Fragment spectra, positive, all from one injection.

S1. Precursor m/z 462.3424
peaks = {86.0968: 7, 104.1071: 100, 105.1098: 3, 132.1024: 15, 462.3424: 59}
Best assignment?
[M+H]+ of C24H47NO7; a weak lead is LDGCC 14:0, CCCCCCCCCCCCCC(=O)OCC(O)COC(OCC[N+](C)(C)C)C(=O)[O-] or something close to it. (p = 0.63). Eluted at 750 s.
Candidates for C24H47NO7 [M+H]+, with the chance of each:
LDGCC 14:0, CCCCCCCCCCCCCC(=O)OCC(O)COC(OCC[N+](C)(C)C)C(=O)[O-] 63%
not listed 37%
Fragment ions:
86.0968: C5H12N+
104.1071: C5H14NO+
132.1024: C6H14NO2+
462.3424: C24H48NO7+ (precursor)

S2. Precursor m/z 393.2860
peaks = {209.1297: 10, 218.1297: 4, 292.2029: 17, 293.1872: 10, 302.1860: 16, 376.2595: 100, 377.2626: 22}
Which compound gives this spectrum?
[M+NH4]+ of C21H33N3O3; best candidate, uncertain: CC(C)(C)C(=O)Nc1cc(NC(=O)C(C)(C)C)cc(NC(=O)C(C)(C)C)c1. (p = 0.67). Eluted at 633 s.
Candidates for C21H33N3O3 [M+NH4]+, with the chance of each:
CC(C)(C)C(=O)Nc1cc(NC(=O)C(C)(C)C)cc(NC(=O)C(C)(C)C)c1 67%
N-[3,5-bis(2-methylbutanoylamino)phenyl]-2-methylbutanamide, CCC(C)C(=O)Nc1cc(NC(=O)C(C)CC)cc(NC(=O)C(C)CC)c1 5%
not listed 28%
Fragment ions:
218.1297: C12H16N3O+
292.2029: C16H26N3O2+
293.1872: C16H25N2O3+
376.2595: C21H34N3O3+

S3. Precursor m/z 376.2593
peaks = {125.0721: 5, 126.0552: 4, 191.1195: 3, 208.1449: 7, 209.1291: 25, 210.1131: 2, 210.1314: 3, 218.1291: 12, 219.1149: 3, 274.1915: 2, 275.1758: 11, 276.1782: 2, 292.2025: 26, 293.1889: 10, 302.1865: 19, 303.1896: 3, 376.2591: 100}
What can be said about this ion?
Likely CC(C)(C)C(=O)Nc1cc(NC(=O)C(C)(C)C)cc(NC(=O)C(C)(C)C)c1 (C21H33N3O3, [M+H]+). (p = 0.71). Eluted at 634 s.
Candidates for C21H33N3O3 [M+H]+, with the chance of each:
CC(C)(C)C(=O)Nc1cc(NC(=O)C(C)(C)C)cc(NC(=O)C(C)(C)C)c1 71%
not listed 29%
Fragment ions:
126.0552: C6H8NO2+
208.1449: C11H18N3O+
209.1291: C11H17N2O2+
210.1131: C11H16NO3+
218.1291: C12H16N3O+
274.1915: C16H24N3O+
275.1758: C16H23N2O2+ from *c1cc(NC(=O)C(C)(C)C)cc(NC(=O)C(C)(C)C)c1
292.2025: C16H26N3O2+ from *Nc1cc(NC(=O)C(C)(C)C)cc(NC(=O)C(C)(C)C)c1
293.1889: C19H23N3+•
302.1865: C17H24N3O2+
376.2591: C21H34N3O3+ (precursor)

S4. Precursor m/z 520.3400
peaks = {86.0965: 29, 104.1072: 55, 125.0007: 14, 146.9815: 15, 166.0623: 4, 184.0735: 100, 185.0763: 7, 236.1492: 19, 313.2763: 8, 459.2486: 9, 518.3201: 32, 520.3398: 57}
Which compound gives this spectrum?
C26H51NO7P+; most likely C26H50NO7P as [M+H]+. No structure assigned. (p = 0.93). Eluted at 752 s.
Fragment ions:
86.0965: C5H12N+
104.1072: C5H14NO+
125.0007: C2H6O4P+
166.0623: C5H13NO3P+
520.3398: C26H51NO7P+ (precursor)

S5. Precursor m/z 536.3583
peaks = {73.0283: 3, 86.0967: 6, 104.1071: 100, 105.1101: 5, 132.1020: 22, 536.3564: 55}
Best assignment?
[M+H]+ of C30H49NO7; probably LDGCC 20:5, CCC=CCC=CCC=CCC=CCC=CCCCC(=O)OCC(O)COC(OCC[N+](C)(C)C)C(=O)[O-] or a near isomer. A better scan would help confirm this. (p = 0.72). Eluted at 758 s.
Candidates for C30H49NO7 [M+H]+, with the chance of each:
LDGCC 20:5, CCC=CCC=CCC=CCC=CCC=CCCCC(=O)OCC(O)COC(OCC[N+](C)(C)C)C(=O)[O-] 72%
not listed 28%
Fragment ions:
86.0967: C5H12N+
104.1071: C5H14NO+
132.1020: C6H14NO2+
536.3564: C30H50NO7+ (precursor)

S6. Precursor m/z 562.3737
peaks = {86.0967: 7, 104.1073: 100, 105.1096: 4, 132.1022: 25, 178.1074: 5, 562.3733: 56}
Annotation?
[M+H]+ of C32H51NO7; a weak lead is LDGCC 22:6, CCC=CCC=CCC=CCC=CCC=CCC=CCCC(=O)OCC(O)COC(OCC[N+](C)(C)C)C(=O)[O-] or something close to it. Class: Glycerolipids. (p = 0.66). Eluted at 754 s.
Candidates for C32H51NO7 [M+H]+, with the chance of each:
LDGCC 22:6, CCC=CCC=CCC=CCC=CCC=CCC=CCCC(=O)OCC(O)COC(OCC[N+](C)(C)C)C(=O)[O-] 66%
CCC=CCC=CCC=CCC=CCC=CCC=CCCC(=O)OC(CO)COC(OCC[N+](C)(C)C)C(=O)[O-] (in silico) 3%
not listed 31%
Fragment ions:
86.0967: C5H12N+
104.1073: C5H14NO+
132.1022: C6H14NO2+
178.1074: C7H16NO4+
562.3733: C32H52NO7+ (precursor)

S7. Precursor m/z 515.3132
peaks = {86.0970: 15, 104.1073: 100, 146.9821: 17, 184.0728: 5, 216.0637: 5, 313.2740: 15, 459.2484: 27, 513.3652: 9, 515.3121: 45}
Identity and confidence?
Low-mass fragments fit 104.1073 C5H14NO+, 86.0970 C5H12N+. Possible markers: 104.1073 (choline). Eluted at 768 s.

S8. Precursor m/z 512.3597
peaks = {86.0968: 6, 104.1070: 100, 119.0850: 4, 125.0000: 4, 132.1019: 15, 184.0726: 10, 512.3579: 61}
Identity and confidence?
Low-mass fragments fit 132.1019 C6H14NO2+, 104.1070 C5H14NO+, 86.0968 C5H12N+. Possible markers: 104.1070 (choline). Eluted at 763 s.

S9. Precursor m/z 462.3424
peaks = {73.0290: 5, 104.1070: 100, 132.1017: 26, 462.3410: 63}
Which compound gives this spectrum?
[M+H]+ of C24H47NO7; a weak lead is LDGCC 14:0, CCCCCCCCCCCCCC(=O)OCC(O)COC(OCC[N+](C)(C)C)C(=O)[O-] or something close to it. (p = 0.63). Eluted at 737 s.
Candidates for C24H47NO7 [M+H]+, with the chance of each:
LDGCC 14:0, CCCCCCCCCCCCCC(=O)OCC(O)COC(OCC[N+](C)(C)C)C(=O)[O-] 63%
not listed 37%
Fragment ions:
73.0290: C3H5O2+
104.1070: C5H14NO+
132.1017: C6H14NO2+
462.3410: C24H48NO7+ (precursor)

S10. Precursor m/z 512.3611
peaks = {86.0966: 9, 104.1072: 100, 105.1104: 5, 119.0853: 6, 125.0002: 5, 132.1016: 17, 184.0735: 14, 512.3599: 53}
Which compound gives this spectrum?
Tentative formulas, best first: C25H56NO5P2+ (92% of fragment height). Low-mass fragments fit 119.0853 C9H11+, 104.1072 C5H14NO+, 86.0966 C5H12N+. Possible markers: 104.1072 (choline). Eluted at 748 s.

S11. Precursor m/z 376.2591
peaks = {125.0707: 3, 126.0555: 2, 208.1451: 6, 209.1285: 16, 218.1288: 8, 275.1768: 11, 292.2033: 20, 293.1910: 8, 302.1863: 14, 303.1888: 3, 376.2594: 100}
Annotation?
Likely CC(C)(C)C(=O)Nc1cc(NC(=O)C(C)(C)C)cc(NC(=O)C(C)(C)C)c1 (C21H33N3O3, [M+H]+). (p = 0.71). Eluted at 574 s.
Candidates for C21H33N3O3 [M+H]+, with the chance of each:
CC(C)(C)C(=O)Nc1cc(NC(=O)C(C)(C)C)cc(NC(=O)C(C)(C)C)c1 71%
not listed 29%
Fragment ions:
125.0707: C6H9N2O+
126.0555: C6H8NO2+
208.1451: C11H18N3O+
209.1285: C11H17N2O2+
218.1288: C12H16N3O+
302.1863: C17H24N3O2+
376.2594: C21H34N3O3+ (precursor)

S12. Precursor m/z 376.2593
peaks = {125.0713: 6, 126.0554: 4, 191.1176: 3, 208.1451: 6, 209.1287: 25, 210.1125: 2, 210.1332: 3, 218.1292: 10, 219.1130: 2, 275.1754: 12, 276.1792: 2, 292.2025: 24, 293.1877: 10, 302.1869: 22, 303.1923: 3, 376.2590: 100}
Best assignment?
Likely CC(C)(C)C(=O)Nc1cc(NC(=O)C(C)(C)C)cc(NC(=O)C(C)(C)C)c1 (C21H33N3O3, [M+H]+). (p = 0.71). Eluted at 604 s.
Candidates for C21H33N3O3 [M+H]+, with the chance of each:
CC(C)(C)C(=O)Nc1cc(NC(=O)C(C)(C)C)cc(NC(=O)C(C)(C)C)c1 71%
not listed 29%
Fragment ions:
125.0713: C6H9N2O+
126.0554: C6H8NO2+
191.1176: C11H15N2O+
208.1451: C11H18N3O+
209.1287: C11H17N2O2+
210.1125: C11H16NO3+
218.1292: C12H16N3O+
219.1130: C12H15N2O2+
275.1754: C16H23N2O2+ from *c1cc(NC(=O)C(C)(C)C)cc(NC(=O)C(C)(C)C)c1
292.2025: C16H26N3O2+ from *Nc1cc(NC(=O)C(C)(C)C)cc(NC(=O)C(C)(C)C)c1
302.1869: C17H24N3O2+
376.2590: C21H34N3O3+ (precursor)

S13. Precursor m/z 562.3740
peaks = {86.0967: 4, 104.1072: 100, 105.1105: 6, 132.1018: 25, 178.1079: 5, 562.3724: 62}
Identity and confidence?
[M+H]+ of C32H51NO7; a weak lead is LDGCC 22:6, CCC=CCC=CCC=CCC=CCC=CCC=CCCC(=O)OCC(O)COC(OCC[N+](C)(C)C)C(=O)[O-] or something close to it. (p = 0.66). Eluted at 757 s.
Candidates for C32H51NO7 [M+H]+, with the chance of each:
LDGCC 22:6, CCC=CCC=CCC=CCC=CCC=CCC=CCCC(=O)OCC(O)COC(OCC[N+](C)(C)C)C(=O)[O-] 66%
CCC=CCC=CCC=CCC=CCC=CCC=CCCC(=O)OC(CO)COC(OCC[N+](C)(C)C)C(=O)[O-] (in silico) 3%
not listed 31%
Fragment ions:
104.1072: C5H14NO+
132.1018: C6H14NO2+
178.1079: C7H16NO4+
562.3724: C32H52NO7+ (precursor)

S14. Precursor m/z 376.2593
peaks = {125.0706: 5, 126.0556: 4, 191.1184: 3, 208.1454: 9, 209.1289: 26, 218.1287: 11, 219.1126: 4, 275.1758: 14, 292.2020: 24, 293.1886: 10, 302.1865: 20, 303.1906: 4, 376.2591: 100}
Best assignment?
Likely CC(C)(C)C(=O)Nc1cc(NC(=O)C(C)(C)C)cc(NC(=O)C(C)(C)C)c1 (C21H33N3O3, [M+H]+). Class: Benzene and substituted derivatives. (p = 0.71). Eluted at 588 s.
Candidates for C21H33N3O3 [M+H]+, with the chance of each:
CC(C)(C)C(=O)Nc1cc(NC(=O)C(C)(C)C)cc(NC(=O)C(C)(C)C)c1 71%
not listed 29%
Fragment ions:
125.0706: C6H9N2O+
126.0556: C6H8NO2+
191.1184: C11H15N2O+
208.1454: C11H18N3O+
209.1289: C11H17N2O2+
218.1287: C12H16N3O+
219.1126: C12H15N2O2+
275.1758: C16H23N2O2+ from *c1cc(NC(=O)C(C)(C)C)cc(NC(=O)C(C)(C)C)c1
292.2020: C16H26N3O2+ from *Nc1cc(NC(=O)C(C)(C)C)cc(NC(=O)C(C)(C)C)c1
293.1886: C19H23N3+•
302.1865: C17H24N3O2+
376.2591: C21H34N3O3+ (precursor)

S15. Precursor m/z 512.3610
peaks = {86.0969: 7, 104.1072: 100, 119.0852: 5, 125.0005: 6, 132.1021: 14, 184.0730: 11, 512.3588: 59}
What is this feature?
Low-mass fragments fit 132.1021 C6H14NO2+, 104.1072 C5H14NO+, 86.0969 C5H12N+. Possible markers: 104.1072 (choline). Eluted at 747 s.

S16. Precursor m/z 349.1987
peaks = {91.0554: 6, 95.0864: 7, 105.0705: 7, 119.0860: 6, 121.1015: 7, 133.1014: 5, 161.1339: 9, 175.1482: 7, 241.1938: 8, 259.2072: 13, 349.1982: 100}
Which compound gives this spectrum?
Tentative composition C18H30NaO5+. A better scan would help confirm this. (p = 0.56). Eluted at 711 s.
Fragment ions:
95.0864: C7H11+
105.0705: C8H9+
119.0860: C9H11+
121.1015: C9H13+
133.1014: C10H13+
175.1482: C13H19+
349.1982: C18H30NaO5+ (precursor)

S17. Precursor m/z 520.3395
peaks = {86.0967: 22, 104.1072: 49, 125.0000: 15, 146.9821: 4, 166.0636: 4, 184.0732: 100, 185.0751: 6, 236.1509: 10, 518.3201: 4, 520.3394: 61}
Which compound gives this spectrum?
C26H51NO7P+; most likely C26H50NO7P as [M+H]+. No structure assigned. (p = 0.95). Eluted at 744 s.
Fragment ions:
86.0967: C5H12N+
104.1072: C5H14NO+
125.0000: C2H6O4P+
520.3394: C26H51NO7P+ (precursor)

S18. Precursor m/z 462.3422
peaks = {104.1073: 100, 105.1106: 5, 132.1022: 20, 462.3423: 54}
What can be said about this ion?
[M+H]+ of C24H47NO7; a weak lead is LDGCC 14:0, CCCCCCCCCCCCCC(=O)OCC(O)COC(OCC[N+](C)(C)C)C(=O)[O-] or something close to it. A better scan would help confirm this. (p = 0.59). Eluted at 739 s.
Candidates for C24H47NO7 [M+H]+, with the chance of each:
LDGCC 14:0, CCCCCCCCCCCCCC(=O)OCC(O)COC(OCC[N+](C)(C)C)C(=O)[O-] 59%
not listed 41%
Fragment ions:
104.1073: C5H14NO+
132.1022: C6H14NO2+
462.3423: C24H48NO7+ (precursor)

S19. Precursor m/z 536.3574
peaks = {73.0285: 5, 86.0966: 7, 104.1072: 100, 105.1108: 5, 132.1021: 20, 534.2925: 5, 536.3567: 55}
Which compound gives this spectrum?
[M+H]+ of C30H49NO7; probably LDGCC 20:5, CCC=CCC=CCC=CCC=CCC=CCCCC(=O)OCC(O)COC(OCC[N+](C)(C)C)C(=O)[O-] or a near isomer. A better scan would help confirm this. (p = 0.73). Eluted at 760 s.
Candidates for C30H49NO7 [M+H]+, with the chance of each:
LDGCC 20:5, CCC=CCC=CCC=CCC=CCC=CCCCC(=O)OCC(O)COC(OCC[N+](C)(C)C)C(=O)[O-] 73%
not listed 27%
Fragment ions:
73.0285: C3H5O2+
86.0966: C5H12N+
104.1072: C5H14NO+
132.1021: C6H14NO2+
536.3567: C30H50NO7+ (precursor)

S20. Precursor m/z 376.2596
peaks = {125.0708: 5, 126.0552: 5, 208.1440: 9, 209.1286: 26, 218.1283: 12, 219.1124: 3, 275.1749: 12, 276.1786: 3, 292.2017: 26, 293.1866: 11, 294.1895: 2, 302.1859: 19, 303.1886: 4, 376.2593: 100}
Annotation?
Likely CC(C)(C)C(=O)Nc1cc(NC(=O)C(C)(C)C)cc(NC(=O)C(C)(C)C)c1 (C21H33N3O3, [M+H]+). (p = 0.71). Eluted at 586 s.
Candidates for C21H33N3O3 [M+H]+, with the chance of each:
CC(C)(C)C(=O)Nc1cc(NC(=O)C(C)(C)C)cc(NC(=O)C(C)(C)C)c1 71%
not listed 29%
Fragment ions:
125.0708: C6H9N2O+
126.0552: C6H8NO2+
208.1440: C11H18N3O+
209.1286: C11H17N2O2+
218.1283: C12H16N3O+
219.1124: C12H15N2O2+
275.1749: C16H23N2O2+ from *c1cc(NC(=O)C(C)(C)C)cc(NC(=O)C(C)(C)C)c1
292.2017: C16H26N3O2+ from *Nc1cc(NC(=O)C(C)(C)C)cc(NC(=O)C(C)(C)C)c1
293.1866: C16H25N2O3+
302.1859: C17H24N3O2+
376.2593: C21H34N3O3+ (precursor)

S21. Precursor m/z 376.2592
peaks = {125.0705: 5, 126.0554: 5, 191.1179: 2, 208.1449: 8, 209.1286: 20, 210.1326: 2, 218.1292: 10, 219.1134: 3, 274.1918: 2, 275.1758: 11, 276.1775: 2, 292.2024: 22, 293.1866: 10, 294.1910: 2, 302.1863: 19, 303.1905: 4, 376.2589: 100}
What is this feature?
Likely CC(C)(C)C(=O)Nc1cc(NC(=O)C(C)(C)C)cc(NC(=O)C(C)(C)C)c1 (C21H33N3O3, [M+H]+). (p = 0.71). Eluted at 602 s.
Candidates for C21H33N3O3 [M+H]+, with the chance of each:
CC(C)(C)C(=O)Nc1cc(NC(=O)C(C)(C)C)cc(NC(=O)C(C)(C)C)c1 71%
not listed 29%
Fragment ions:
125.0705: C6H9N2O+
126.0554: C6H8NO2+
191.1179: C11H15N2O+
208.1449: C11H18N3O+
209.1286: C11H17N2O2+
218.1292: C12H16N3O+
219.1134: C12H15N2O2+
274.1918: C16H24N3O+
275.1758: C16H23N2O2+ from *c1cc(NC(=O)C(C)(C)C)cc(NC(=O)C(C)(C)C)c1
292.2024: C16H26N3O2+ from *Nc1cc(NC(=O)C(C)(C)C)cc(NC(=O)C(C)(C)C)c1
293.1866: C16H25N2O3+
302.1863: C17H24N3O2+
376.2589: C21H34N3O3+ (precursor)

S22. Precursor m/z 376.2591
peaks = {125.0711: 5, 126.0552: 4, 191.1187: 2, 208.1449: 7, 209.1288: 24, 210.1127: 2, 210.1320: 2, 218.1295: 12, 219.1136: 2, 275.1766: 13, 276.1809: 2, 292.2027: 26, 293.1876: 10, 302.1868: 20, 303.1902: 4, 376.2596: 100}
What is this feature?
Likely CC(C)(C)C(=O)Nc1cc(NC(=O)C(C)(C)C)cc(NC(=O)C(C)(C)C)c1 (C21H33N3O3, [M+H]+). (p = 0.71). Eluted at 603 s.
Candidates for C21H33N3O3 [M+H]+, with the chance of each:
CC(C)(C)C(=O)Nc1cc(NC(=O)C(C)(C)C)cc(NC(=O)C(C)(C)C)c1 71%
not listed 29%
Fragment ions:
125.0711: C6H9N2O+
126.0552: C6H8NO2+
191.1187: C11H15N2O+
208.1449: C11H18N3O+
209.1288: C11H17N2O2+
210.1127: C11H16NO3+
218.1295: C12H16N3O+
219.1136: C12H15N2O2+
275.1766: C16H23N2O2+ from *c1cc(NC(=O)C(C)(C)C)cc(NC(=O)C(C)(C)C)c1
292.2027: C16H26N3O2+ from *Nc1cc(NC(=O)C(C)(C)C)cc(NC(=O)C(C)(C)C)c1
302.1868: C17H24N3O2+
376.2596: C21H34N3O3+ (precursor)

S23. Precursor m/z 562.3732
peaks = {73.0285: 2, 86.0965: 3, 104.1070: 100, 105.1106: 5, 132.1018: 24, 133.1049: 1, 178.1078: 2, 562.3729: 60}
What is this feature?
[M+H]+ of C32H51NO7; a weak lead is LDGCC 22:6, CCC=CCC=CCC=CCC=CCC=CCC=CCCC(=O)OCC(O)COC(OCC[N+](C)(C)C)C(=O)[O-] or something close to it. (p = 0.66). Eluted at 768 s.
Candidates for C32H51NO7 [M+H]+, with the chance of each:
LDGCC 22:6, CCC=CCC=CCC=CCC=CCC=CCC=CCCC(=O)OCC(O)COC(OCC[N+](C)(C)C)C(=O)[O-] 66%
CCC=CCC=CCC=CCC=CCC=CCC=CCCC(=O)OC(CO)COC(OCC[N+](C)(C)C)C(=O)[O-] (in silico) 3%
not listed 31%
Fragment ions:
104.1070: C5H14NO+
132.1018: C6H14NO2+
562.3729: C32H52NO7+ (precursor)

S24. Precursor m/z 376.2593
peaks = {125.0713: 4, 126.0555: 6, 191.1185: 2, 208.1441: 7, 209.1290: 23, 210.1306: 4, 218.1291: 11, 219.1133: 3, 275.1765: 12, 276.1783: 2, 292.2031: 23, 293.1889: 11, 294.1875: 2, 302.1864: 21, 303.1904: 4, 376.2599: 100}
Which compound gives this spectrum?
Likely CC(C)(C)C(=O)Nc1cc(NC(=O)C(C)(C)C)cc(NC(=O)C(C)(C)C)c1 (C21H33N3O3, [M+H]+). Class: Benzene and substituted derivatives. (p = 0.71). Eluted at 589 s.
Candidates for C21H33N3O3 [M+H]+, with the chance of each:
CC(C)(C)C(=O)Nc1cc(NC(=O)C(C)(C)C)cc(NC(=O)C(C)(C)C)c1 71%
not listed 29%
Fragment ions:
125.0713: C6H9N2O+
126.0555: C6H8NO2+
191.1185: C11H15N2O+
208.1441: C11H18N3O+
209.1290: C11H17N2O2+
218.1291: C12H16N3O+
219.1133: C12H15N2O2+
275.1765: C16H23N2O2+ from *c1cc(NC(=O)C(C)(C)C)cc(NC(=O)C(C)(C)C)c1
292.2031: C16H26N3O2+ from *Nc1cc(NC(=O)C(C)(C)C)cc(NC(=O)C(C)(C)C)c1
293.1889: C19H23N3+•
302.1864: C17H24N3O2+
376.2599: C21H34N3O3+ (precursor)

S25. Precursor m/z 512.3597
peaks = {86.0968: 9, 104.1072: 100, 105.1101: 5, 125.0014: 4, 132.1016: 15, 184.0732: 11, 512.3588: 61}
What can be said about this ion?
Low-mass fragments fit 104.1072 C5H14NO+, 86.0968 C5H12N+. Possible markers: 104.1072 (choline). Eluted at 764 s.

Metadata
Sample origin: Orbicella faveolata
Acquired on: impact II
Study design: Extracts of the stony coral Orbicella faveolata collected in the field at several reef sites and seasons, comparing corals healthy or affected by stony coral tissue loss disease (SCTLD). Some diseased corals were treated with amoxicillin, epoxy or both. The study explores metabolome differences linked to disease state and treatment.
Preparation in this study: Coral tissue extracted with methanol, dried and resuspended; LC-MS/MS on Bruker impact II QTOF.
Time: Winter
Material: coral tissue extract
Setting: Sand
Health: SCTLD present
Project: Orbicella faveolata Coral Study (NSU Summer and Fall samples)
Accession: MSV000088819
